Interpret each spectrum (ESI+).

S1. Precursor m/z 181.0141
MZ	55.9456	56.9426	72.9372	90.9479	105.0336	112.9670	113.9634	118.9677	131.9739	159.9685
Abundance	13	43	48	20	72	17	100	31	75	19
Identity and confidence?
Reads as inorganic or metal-containing ion. The spectrum may be mixed. Retention 13.3 min. Collision energy 40.

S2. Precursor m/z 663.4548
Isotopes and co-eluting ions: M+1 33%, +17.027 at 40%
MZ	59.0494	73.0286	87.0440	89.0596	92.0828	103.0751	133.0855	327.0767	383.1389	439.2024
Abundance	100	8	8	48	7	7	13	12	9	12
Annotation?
No confident match or formula. Retention 14.0 min. Collision energy 40.

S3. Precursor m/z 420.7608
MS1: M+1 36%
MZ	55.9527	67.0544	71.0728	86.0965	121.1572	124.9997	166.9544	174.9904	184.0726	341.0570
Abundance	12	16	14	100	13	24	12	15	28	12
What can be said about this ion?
Not annotated. Retention 13.9 min. Collision energy 40.

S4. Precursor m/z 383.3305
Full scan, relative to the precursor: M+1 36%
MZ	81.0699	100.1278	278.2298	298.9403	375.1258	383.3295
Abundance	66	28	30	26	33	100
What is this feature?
Best ion formula, uncertain: C27H43O+. A better scan would help confirm this. Retention 16.0 min. Collision energy 40.

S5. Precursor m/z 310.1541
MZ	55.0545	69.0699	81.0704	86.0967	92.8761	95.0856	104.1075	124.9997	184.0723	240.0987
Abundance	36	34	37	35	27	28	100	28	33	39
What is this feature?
Unknown. Retention 13.8 min. Collision energy 40.

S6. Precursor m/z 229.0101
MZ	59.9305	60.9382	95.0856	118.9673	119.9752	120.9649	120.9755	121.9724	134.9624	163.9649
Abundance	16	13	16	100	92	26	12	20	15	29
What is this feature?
Reads as inorganic or metal-containing ion. Retention 15.8 min. Collision energy 40.

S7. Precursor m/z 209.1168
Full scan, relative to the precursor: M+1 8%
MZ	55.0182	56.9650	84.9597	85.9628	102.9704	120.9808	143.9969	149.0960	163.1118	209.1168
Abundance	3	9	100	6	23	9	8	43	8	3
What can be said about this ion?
Best ion formula, uncertain: C12H17O3+. The call may need more than this one scan. Much of the strong signal is not assigned to this ion. Retention 12.6 min. Collision energy 40.

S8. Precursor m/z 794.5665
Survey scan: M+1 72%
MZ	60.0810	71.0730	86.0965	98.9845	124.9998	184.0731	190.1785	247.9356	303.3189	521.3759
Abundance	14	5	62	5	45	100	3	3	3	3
ion	C3H10N+	-	C5H12N+	H4O4P+	C2H6O4P+	C5H15NO4P+	-	-	-	-
Annotation?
Best ion formula, uncertain: C45H81NO8P+. Retention 15.2 min. Collision energy 40.

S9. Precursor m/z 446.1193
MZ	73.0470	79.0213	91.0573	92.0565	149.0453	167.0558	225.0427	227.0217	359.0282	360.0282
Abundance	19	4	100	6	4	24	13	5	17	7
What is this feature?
Reads as siloxane background ion. Retention 14.8 min. Collision energy 40.

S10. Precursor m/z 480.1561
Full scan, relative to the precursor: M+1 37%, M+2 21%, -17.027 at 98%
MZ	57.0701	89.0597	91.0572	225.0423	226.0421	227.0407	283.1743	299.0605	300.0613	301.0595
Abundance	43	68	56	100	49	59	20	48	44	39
ion	C4H9+	-	C4H11S+	-	C9H6F2N3O2+	C13H5F2N2+	-	C16H13NO3S+•	-	C16H11F2N2S+
What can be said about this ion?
Best ion formula, uncertain: C23H25F3N3O3S+. Another ion of the same compound would help confirm this. Retention 14.8 min. Collision energy 40.

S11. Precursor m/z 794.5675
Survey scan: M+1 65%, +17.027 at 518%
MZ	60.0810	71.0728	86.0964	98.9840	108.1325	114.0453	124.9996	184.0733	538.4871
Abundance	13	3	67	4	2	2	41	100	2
ion	C3H10N+	-	C5H12N+	-	-	-	C2H6O4P+	C5H15NO4P+	-
What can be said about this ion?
Best ion formula, uncertain: C45H81NO8P+. Retention 15.9 min. Collision energy 40.

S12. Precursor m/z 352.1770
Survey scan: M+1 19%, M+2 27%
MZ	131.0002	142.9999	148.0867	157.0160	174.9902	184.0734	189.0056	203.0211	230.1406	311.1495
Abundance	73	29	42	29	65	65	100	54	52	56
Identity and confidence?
Unassigned. Retention 16.0 min. Collision energy 40.

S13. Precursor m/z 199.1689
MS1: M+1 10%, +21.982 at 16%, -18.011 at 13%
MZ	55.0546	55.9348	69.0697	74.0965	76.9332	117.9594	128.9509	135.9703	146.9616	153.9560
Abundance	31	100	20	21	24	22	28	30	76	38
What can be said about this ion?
The ion is C12H23O2+. Much of the strong signal is not assigned to this ion. Retention 14.2 min. Collision energy 40.

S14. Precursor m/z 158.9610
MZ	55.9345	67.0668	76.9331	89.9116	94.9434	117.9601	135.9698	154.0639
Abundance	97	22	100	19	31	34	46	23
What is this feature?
Reads as inorganic or metal-containing ion. The spectrum may be mixed. Retention 12.9 min. Collision energy 40.

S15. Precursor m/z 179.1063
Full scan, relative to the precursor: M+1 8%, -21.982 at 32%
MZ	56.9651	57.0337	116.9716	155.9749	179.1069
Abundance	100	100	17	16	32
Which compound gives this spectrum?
Best ion formula, uncertain: C11H15O2+. Much of the strong signal is not assigned to this ion. Retention 12.6 min. Collision energy 40.

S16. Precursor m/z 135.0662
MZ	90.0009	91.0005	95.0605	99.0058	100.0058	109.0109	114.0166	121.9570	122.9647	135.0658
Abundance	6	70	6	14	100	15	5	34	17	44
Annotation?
Best ion formula, uncertain: C6H7N4+. The call may need more than this one scan. Much of the strong signal is not assigned to this ion. The spectrum may be mixed. Retention 15.1 min. Collision energy 40.

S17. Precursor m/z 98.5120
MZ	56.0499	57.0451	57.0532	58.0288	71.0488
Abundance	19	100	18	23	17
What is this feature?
Unassigned. Retention 13.4 min. Collision energy 40.

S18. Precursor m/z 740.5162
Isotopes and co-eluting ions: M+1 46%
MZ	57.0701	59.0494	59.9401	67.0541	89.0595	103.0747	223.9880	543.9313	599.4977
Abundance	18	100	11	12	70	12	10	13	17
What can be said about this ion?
Mass differences fit C2H8NO4P to 599.4977. Retention 14.2 min. Collision energy 40.

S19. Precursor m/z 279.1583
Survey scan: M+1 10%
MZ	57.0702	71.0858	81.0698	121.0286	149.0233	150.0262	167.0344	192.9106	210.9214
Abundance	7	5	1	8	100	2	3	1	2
ion	C4H9+	C5H11+	-	C7H5O2+	C8H5O3+	-	-	-	-
What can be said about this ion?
[M+H]+ of C16H22O4; a weak lead is MEHP, CCCCC(CC)COC(=O)c1ccccc1C(=O)O or something close to it. Likely class: Benzene and substituted derivatives. Retention 13.5 min. Collision energy 40.
Chance of each structure for C16H22O4 [M+H]+: MEHP, CCCCC(CC)COC(=O)c1ccccc1C(=O)O (0.44); Octyl hydrogen phthalate, CCCCCCCCOC(=O)c1ccccc1C(=O)O (0.04); other (0.52)

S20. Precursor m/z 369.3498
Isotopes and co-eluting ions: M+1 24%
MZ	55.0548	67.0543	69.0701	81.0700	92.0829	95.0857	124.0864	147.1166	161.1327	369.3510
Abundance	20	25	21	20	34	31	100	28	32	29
ion	C4H7+	C5H7+	C5H9+	C6H9+	-	C7H11+	-	C11H15+	C12H17+	precursor
Annotation?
The ion is C27H45+. Likely class: Steroids and steroid derivatives. A better scan would help confirm this. Retention 14.2 min. Collision energy 40.
Chance of each structure: Cholestan-3-One, CC(C)CCCC(C)C1CCC2C3CCC4CC(=O)CCC4(C)C3CCC12C as [M+H-H2O]+ (0.16); 5-beta-cholestan-3-beta,6-beta-diol, CC(C)CCCC(C)C1CCC2C3CC(O)C4CC(O)CCC4(C)C3CCC12C as [M+H-2H2O]+ (0.06); 5beta-cholestane-3alpha,7alpha-diol, CC(C)CCCC(C)C1CCC2C3C(O)CC4CC(O)CCC4(C)C3CCC12C as [M+H-2H2O]+ (0.06); 5alpha-Hydroxycholesterol, CC(C)CCCC(C)C1CCC2C3CCC4(O)CC(O)CCC4(C)C3CCC12C as [M+H-2H2O]+ (0.05); CC(C)CCCC(C)C1CCC2C3CCC4CC(O)CC(O)C4(C)C3CCC12C as [M+H-2H2O]+ (0.05); other (0.62)

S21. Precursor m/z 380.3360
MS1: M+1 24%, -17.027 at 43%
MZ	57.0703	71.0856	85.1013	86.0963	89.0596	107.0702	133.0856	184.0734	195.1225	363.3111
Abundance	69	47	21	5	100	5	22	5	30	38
ion	C4H9+	C5H11+	C6H13+	-	-	C4H11O3+	-	-	C8H19O5+	C20H43O5+ loss of NH3
Identity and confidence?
Likely 3,6,9,12-Tetraoxatetracosan-1-ol, CCCCCCCCCCCCOCCOCCOCCOCCO or a close isomer (C20H42O5, [M+NH4]+). Likely class: Organooxygen compounds. Retention 14.7 min. Collision energy 40.
Chance of each structure for C20H42O5 [M+NH4]+: 3,6,9,12-Tetraoxatetracosan-1-ol, CCCCCCCCCCCCOCCOCCOCCOCCO (0.77); 2-[2-[2-[2-(9-methylundecoxy)ethoxy]ethoxy]ethoxy]ethanol, CCC(C)CCCCCCCCOCCOCCOCCOCCO (0.03); 2-[2-[2-[2-(10-methylundecoxy)ethoxy]ethoxy]ethoxy]ethanol, CC(C)CCCCCCCCCOCCOCCOCCOCCO (0.03); other (0.17)

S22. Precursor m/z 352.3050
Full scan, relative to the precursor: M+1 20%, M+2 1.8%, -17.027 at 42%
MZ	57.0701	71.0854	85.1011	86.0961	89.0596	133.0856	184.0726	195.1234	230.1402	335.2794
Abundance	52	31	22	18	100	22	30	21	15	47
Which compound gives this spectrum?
Mass differences fit NH3 to 335.2794. Retention 13.5 min. Collision energy 40.

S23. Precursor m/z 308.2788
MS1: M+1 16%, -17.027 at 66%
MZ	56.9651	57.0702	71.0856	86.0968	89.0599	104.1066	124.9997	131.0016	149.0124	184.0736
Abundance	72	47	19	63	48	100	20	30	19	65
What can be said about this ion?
No annotation. Retention 13.6 min. Collision energy 40.

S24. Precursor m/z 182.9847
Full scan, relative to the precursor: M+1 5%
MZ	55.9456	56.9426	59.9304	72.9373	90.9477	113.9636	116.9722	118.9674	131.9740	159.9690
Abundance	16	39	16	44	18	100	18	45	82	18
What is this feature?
Reads as inorganic or metal-containing ion. Retention 14.1 min. Collision energy 40.

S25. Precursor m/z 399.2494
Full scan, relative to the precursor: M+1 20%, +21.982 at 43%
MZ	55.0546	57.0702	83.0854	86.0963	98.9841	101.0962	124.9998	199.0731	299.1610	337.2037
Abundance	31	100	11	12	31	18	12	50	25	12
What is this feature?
No annotation. Retention 13.6 min. Collision energy 40.

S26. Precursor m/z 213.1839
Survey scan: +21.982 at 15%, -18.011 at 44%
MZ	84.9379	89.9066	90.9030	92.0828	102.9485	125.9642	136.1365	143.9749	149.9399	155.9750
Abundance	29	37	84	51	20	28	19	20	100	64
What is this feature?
Reads as inorganic or metal-containing ion. Retention 12.7 min. Collision energy 40.

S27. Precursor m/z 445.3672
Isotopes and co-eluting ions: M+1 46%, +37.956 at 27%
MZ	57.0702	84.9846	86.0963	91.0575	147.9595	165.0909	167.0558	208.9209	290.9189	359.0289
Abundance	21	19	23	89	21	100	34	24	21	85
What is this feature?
No confident match or formula. Retention 14.3 min. Collision energy 40.

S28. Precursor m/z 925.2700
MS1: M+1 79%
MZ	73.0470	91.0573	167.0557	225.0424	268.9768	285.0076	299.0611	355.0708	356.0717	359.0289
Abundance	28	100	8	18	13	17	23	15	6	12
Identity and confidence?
Reads as siloxane background ion. Retention 15.5 min. Collision energy 40.

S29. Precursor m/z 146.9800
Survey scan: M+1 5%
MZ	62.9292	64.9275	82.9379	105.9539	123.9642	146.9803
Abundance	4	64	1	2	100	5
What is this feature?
Reads as inorganic or metal-containing ion. Retention 14.9 min. Collision energy 40.

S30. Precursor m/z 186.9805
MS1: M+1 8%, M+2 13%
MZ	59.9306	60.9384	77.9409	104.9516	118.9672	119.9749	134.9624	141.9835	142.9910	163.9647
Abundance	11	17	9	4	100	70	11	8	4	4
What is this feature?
Reads as inorganic or metal-containing ion. Retention 15.0 min. Collision energy 40.

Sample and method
Organism or sample type: Canis lupus familiaris
MS platform: Thermo Q Exactive Orbitrap
Material: serum
This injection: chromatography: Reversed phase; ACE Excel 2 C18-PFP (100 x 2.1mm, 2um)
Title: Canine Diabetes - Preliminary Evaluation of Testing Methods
